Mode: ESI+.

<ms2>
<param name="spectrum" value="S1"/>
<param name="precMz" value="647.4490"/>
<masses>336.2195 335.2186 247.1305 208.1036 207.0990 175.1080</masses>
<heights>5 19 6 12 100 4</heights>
<annotation>"" "C18H32NaO4+" "C13H20NaO3+" "" "C10H16NaO3+" ""</annotation>
</ms2>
Best ion formula, uncertain: C36H64NaO8+. (p = 0.59). Retention 6.2 min.

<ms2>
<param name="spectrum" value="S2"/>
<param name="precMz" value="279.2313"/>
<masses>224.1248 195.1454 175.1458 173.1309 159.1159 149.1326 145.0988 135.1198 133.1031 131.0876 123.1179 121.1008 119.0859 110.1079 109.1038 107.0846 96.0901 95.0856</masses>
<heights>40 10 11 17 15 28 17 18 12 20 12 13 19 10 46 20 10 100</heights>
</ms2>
Ion formula C18H31O2+; adduct and structure open. Some main peaks are unassigned, so the spectrum may be mixed. Retention 6.1 min.

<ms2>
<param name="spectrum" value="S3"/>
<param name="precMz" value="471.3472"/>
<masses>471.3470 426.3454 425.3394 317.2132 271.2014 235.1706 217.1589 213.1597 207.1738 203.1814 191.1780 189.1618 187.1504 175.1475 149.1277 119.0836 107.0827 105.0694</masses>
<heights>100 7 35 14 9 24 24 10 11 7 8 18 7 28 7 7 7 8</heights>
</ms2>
Ion formula C30H47O4+; adduct and structure open. Retention 6.2 min.

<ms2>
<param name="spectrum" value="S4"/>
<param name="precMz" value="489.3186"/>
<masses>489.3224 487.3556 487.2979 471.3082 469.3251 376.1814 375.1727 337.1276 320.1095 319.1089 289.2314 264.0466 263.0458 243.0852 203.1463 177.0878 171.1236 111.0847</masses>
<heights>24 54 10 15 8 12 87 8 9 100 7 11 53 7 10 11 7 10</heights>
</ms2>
Mass differences fit H2O to 471.3082. Fragments with one fitting formula: 171.1236 C7H15N4O+. No confident formula. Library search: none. Retention 6.8 min.

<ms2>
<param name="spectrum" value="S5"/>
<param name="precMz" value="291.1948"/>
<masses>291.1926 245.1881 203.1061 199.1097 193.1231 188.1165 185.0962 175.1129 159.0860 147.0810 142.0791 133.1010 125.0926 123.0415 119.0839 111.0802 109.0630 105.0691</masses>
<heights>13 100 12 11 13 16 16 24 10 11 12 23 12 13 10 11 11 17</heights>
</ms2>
Best ion formula, uncertain: C18H27O3+. Retention 5.4 min.

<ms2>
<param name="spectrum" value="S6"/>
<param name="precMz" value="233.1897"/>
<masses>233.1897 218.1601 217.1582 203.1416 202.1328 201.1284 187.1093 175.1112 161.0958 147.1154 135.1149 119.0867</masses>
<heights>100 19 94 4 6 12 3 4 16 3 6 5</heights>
<annotation>"precursor" "" "C15H21O+" "" "" "" "" "C12H15O+" "C11H13O+" "" "" ""</annotation>
</ms2>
Ion C16H25O+, likely [M+H]+ of C16H24O; structure open. A better scan would help confirm this. (p = 0.80). Retention 6.6 min.

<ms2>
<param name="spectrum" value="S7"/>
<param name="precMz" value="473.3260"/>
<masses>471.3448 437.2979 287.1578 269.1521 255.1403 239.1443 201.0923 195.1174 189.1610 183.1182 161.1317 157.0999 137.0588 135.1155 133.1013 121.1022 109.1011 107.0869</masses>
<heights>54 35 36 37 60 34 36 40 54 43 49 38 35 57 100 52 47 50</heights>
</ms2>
Best ion formula, uncertain: C29H45O5+. Retention 5.9 min.

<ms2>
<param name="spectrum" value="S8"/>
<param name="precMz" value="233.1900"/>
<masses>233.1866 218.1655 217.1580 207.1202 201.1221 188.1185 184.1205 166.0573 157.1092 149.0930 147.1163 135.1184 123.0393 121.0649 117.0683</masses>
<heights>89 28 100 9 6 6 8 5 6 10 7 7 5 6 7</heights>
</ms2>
Formula candidates: C16H25O+ (49% of fragment height). Assuming C16H25O+: fragment formulas: 217.1580 C15H21O+, 147.1163 C11H15+, 121.0649 C8H9O+. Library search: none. Retention 5.6 min.

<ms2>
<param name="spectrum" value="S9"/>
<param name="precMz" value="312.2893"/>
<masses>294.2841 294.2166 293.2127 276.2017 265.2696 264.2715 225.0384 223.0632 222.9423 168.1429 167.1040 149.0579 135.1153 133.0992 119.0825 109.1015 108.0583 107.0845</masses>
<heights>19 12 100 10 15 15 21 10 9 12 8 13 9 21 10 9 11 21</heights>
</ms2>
Best ion formula, uncertain: C19H38NO2+. Some main peaks are unassigned, so the spectrum may be mixed. Retention 5.7 min.

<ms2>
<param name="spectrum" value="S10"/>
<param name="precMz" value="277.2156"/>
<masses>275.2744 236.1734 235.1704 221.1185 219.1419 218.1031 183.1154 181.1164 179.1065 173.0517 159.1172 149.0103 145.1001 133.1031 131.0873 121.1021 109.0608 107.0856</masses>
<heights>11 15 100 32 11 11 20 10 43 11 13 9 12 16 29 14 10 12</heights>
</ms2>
Best ion formula, uncertain: C18H29O2+. Retention 6.2 min.

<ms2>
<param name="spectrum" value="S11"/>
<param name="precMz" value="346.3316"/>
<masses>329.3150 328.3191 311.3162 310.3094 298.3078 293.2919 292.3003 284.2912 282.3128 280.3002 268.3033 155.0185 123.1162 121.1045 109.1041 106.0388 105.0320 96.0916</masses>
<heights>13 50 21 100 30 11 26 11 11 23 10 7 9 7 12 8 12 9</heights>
<annotation>"" "C20H42NO2+" "" "C20H40NO+" "" "" "C20H38N+" "" "" "C19H38N+" "" "" "C9H15+" "" "" "" "" ""</annotation>
</ms2>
Ion formula C20H44NO3+; adduct and structure open. A better scan would help confirm this. (p = 0.96). Retention 6.1 min.

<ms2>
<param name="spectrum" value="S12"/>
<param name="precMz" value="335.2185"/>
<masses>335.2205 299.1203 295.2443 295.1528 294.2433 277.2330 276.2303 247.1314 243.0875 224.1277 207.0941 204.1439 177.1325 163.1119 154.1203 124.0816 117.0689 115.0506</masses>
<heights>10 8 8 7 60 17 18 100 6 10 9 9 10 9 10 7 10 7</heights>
<annotation>"precursor" "" "" "" "" "" "" "C13H20NaO3+" "" "" "" "" "" "C11H15O+" "" "" "C9H9+" ""</annotation>
</ms2>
Best ion formula, uncertain: C18H32NaO4+. (p = 0.50). Retention 6.1 min.

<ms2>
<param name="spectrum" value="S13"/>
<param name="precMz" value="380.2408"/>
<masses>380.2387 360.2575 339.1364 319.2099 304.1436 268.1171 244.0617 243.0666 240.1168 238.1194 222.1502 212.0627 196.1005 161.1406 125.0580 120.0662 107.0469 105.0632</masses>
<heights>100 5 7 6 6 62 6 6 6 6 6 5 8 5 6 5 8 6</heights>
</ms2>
Best ion formula, uncertain: C19H35NNaO5+. A better scan would help confirm this. Retention 6.4 min.

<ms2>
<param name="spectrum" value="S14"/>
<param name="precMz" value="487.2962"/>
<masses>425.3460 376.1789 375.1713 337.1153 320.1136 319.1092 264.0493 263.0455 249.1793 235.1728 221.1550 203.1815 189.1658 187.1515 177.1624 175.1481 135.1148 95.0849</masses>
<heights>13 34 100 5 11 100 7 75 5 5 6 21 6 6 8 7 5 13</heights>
<annotation>"" "C21H29O4P+•" "C21H28O4P+" "" "" "C17H20O4P+" "" "C13H12O4P+" "" "" "" "" "" "" "" "C13H19+" "" "C7H11+"</annotation>
</ms2>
Ion C29H44O4P+, likely [M+H]+ of C29H43O4P; structure open. A better scan would help confirm this. (p = 0.77). Retention 6.9 min.
Structure candidates for C29H43O4P [M+H]+, most likely first: CC(C)(C)c1cc2c(c(C(C)(C)C)c1)OP(=O)(O)Oc1c(cc(C(C)(C)C)cc1C(C)(C)C)C2 (0.16) | other (0.84)

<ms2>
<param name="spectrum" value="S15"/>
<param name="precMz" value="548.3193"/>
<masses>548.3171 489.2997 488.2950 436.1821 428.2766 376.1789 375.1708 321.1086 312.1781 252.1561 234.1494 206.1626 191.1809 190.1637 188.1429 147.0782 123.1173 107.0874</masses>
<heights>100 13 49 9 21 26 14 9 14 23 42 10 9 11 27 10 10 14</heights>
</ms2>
Ion formula C28H47NNaO8+; adduct and structure open. A better scan would help confirm this. Retention 6.9 min.

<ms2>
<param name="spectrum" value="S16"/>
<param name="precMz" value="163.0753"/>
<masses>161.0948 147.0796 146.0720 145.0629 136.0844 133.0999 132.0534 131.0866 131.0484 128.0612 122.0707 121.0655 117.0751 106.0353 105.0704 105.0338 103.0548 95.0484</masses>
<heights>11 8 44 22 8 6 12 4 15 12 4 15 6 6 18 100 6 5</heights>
<annotation>"" "" "C10H10O+•" "" "" "" "" "" "C9H7O+" "C10H8+•" "" "C8H9O+" "" "" "C8H9+" "C7H5O+ benzoyl" "C8H7+" "C6H7O+"</annotation>
</ms2>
Likely Benzoylacetone, CC(=O)CC(=O)c1ccccc1 (C10H10O2, [M+H]+). (p = 0.75). Retention 6.2 min.
Structure candidates for C10H10O2 [M+H]+, most likely first: Benzoylacetone, CC(=O)CC(=O)c1ccccc1 (0.75) | other (0.25)

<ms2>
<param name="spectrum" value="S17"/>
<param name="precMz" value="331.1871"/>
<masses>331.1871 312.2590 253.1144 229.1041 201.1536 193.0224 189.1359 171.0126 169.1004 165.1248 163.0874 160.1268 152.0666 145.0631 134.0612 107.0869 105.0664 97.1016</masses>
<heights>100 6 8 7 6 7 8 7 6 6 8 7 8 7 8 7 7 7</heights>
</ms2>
Best ion formula, uncertain: C18H28NaO4+. A better scan would help confirm this. Retention 5.5 min.

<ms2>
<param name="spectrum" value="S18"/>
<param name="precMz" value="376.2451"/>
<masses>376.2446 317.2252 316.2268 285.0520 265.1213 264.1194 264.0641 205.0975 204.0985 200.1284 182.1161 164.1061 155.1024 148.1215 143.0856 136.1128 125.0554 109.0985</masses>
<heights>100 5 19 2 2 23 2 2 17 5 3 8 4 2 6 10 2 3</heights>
<annotation>"precursor" "" "C20H30NO2+" "" "" "C12H19NNaO4+" "" "" "C10H15NNaO2+" "C10H18NO3+" "" "C10H14NO+" "" "" "C11H11+" "C9H14N+" "" ""</annotation>
</ms2>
Best ion formula, uncertain: C20H35NNaO4+. (p = 0.80). Retention 6.9 min.

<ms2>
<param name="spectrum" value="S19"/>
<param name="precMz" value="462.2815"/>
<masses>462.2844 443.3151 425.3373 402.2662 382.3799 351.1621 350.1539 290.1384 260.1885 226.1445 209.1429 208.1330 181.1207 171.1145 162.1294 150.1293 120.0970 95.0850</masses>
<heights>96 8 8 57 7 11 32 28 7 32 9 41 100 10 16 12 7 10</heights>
<annotation>"precursor" "" "" "" "" "" "" "" "" "C12H20NO3+" "" "C12H18NO2+" "C9H18NaO2+" "" "" "" "" "C7H11+"</annotation>
</ms2>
Best ion formula, uncertain: C24H41NNaO6+. A better scan would help confirm this. (p = 0.78). Retention 6.8 min.

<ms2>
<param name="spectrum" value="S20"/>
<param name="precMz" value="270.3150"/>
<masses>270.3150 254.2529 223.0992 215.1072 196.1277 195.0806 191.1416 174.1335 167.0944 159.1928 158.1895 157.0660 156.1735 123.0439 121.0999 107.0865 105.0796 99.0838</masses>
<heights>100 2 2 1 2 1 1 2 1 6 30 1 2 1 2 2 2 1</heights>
<annotation>"precursor" "" "" "" "" "" "" "" "" "" "C10H24N+" "" "" "" "" "" "" ""</annotation>
</ms2>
Ion formula C18H40N+; adduct and structure open. Likely class: Organonitrogen compounds. A better scan would help confirm this. (p = 0.95). Retention 5.7 min.

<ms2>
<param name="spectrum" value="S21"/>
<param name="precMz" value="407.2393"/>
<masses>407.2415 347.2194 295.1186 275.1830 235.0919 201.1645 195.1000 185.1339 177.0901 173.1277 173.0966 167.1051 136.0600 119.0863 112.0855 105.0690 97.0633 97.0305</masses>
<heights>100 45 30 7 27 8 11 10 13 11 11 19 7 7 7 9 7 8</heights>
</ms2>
Best ion formula, uncertain: C21H36NaO6+. Retention 6.6 min.

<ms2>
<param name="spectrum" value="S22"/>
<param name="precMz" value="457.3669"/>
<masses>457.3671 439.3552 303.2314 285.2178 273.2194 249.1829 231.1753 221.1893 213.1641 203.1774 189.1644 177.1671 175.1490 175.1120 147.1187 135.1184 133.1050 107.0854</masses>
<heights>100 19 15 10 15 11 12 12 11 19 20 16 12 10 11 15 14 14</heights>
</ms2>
Ion formula C30H49O3+; adduct and structure open. Retention 6.4 min.

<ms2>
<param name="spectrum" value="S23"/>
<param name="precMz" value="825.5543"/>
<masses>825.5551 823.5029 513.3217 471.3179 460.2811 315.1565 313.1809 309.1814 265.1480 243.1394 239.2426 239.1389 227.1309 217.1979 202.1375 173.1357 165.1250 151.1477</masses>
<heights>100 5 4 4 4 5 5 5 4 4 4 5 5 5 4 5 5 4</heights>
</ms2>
Best ion formula, uncertain: C40H82NaO15+. Another ion of the same compound would help confirm this. Retention 6.4 min.

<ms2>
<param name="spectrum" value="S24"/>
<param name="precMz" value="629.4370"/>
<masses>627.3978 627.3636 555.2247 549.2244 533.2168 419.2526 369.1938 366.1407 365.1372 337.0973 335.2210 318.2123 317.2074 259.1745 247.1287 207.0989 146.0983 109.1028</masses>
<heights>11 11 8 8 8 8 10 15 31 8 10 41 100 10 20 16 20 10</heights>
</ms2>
Best ion formula, uncertain: C36H62NaO7+. Another ion of the same compound would help confirm this. Retention 6.2 min.

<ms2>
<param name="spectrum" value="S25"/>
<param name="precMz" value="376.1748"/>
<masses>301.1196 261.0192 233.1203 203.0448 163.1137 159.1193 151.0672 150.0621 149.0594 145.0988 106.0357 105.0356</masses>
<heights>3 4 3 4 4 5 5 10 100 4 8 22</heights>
<annotation>"" "" "" "" "" "" "" "" "C9H9O2+" "" "" ""</annotation>
</ms2>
Best ion formula, uncertain: C20H26NO6+. A better scan would help confirm this. (p = 0.79). Retention 5.6 min.
Structure candidates for C20H22O6 [M+NH4]+, most likely first: Triethylene glycol dibenzoate, O=C(OCCOCCOCCOC(=O)c1ccccc1)c1ccccc1 (0.31) | other (0.69)

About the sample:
Species: Atta texana
Acquired on: maXis
Sample metadata: extract: dichloromethane-methanol (2:1); setting: fungus garden layer B; method: C18 reversed phase LC, maXis Q-TOF, ESI positive; material: fungus garden
Project: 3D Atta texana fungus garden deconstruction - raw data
